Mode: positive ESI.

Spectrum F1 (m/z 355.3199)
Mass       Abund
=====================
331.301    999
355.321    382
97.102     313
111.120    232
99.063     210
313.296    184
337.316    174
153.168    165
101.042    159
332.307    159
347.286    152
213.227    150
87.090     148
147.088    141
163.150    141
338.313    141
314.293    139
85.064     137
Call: Tentative composition C22H43O3+. A better scan would help confirm this. Much of the strong signal is not assigned to this ion. Retention time: 470 s.

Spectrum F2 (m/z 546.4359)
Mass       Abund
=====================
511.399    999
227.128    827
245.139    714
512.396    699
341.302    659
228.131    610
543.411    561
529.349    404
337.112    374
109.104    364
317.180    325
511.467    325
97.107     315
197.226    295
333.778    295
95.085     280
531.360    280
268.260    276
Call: Precursor loses H2O + NH3 to 511.399. Tentative formulas, best first: C30H60NO7+ 0.29. Retention time: 506 s.

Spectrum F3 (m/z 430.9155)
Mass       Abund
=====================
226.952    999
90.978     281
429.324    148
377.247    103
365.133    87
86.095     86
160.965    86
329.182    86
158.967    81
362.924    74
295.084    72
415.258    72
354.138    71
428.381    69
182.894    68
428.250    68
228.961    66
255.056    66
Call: Reads as inorganic or metal-containing ion. A better scan would help confirm this. (p = 0.76). Retention time: 595 s.

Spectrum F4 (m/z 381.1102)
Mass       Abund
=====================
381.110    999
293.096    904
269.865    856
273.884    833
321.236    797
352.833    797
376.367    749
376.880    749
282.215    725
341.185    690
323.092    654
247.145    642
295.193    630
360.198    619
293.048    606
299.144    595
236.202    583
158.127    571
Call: Tentative composition C20H22KO5+. This ion alone may not settle the call. Much of the strong signal is not assigned to this ion. Retention time: 598 s.

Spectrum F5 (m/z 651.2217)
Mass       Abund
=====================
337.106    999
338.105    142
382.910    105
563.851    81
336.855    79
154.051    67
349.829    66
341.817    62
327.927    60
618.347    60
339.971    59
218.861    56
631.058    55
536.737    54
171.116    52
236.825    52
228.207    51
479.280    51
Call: Tentative composition C36H36NaO10+. (p = 0.54). Retention time: 598 s.
Peak assignments: 171.116 = C13H15+

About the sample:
Species: Homo sapiens
Instrument: maXis (Bruker Daltonics maXis series)
Preparation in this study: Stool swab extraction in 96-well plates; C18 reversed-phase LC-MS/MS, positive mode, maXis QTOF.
Material: human stool
Project: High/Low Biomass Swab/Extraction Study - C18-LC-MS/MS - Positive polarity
